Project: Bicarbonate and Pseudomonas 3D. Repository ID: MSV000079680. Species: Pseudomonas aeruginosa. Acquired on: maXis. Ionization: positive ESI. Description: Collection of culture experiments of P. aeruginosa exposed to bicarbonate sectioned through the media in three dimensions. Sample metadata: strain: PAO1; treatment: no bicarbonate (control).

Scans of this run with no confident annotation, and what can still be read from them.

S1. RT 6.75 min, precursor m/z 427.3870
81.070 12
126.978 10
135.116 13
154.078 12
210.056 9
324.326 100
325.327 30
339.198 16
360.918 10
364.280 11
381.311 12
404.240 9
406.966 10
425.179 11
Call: Tentative composition C25H51N2O3+. A better scan would help confirm this. (p = 0.72).
Peaks:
  m/z 81.070 C6H9+
  m/z 135.116 C10H15+
  m/z 324.326 C21H42NO+
Possible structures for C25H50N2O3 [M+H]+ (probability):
  28% carboxymethyl-dimethyl-[3-(octadecanoylamino)propyl]azanium, CCCCCCCCCCCCCCCCCC(=O)NCCC[N+](C)(C)CC(=O)[O-]
  8% CC(C)CCCCCCCCCCCCCCC(=O)NCCC[N+](C)(C)CC(=O)[O-]
  64% something else

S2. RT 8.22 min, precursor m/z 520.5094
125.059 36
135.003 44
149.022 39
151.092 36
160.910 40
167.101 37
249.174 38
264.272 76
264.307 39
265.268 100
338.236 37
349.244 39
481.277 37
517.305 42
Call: Tentative composition C34H66NO2+. Much of the strong signal is not assigned to this ion.

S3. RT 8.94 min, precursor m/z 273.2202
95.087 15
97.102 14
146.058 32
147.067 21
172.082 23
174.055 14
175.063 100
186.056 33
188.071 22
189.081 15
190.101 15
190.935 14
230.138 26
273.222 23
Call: By mass alone: 97.102 C7H13+.

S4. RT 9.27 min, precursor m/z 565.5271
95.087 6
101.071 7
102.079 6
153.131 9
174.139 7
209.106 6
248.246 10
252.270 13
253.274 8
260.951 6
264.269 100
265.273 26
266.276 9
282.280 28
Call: By mass alone: 101.071 C4H9N2O+.

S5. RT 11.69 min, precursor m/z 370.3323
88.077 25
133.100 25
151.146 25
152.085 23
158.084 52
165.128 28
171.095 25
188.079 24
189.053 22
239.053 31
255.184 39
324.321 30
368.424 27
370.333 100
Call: Tentative composition C22H44NO3+.
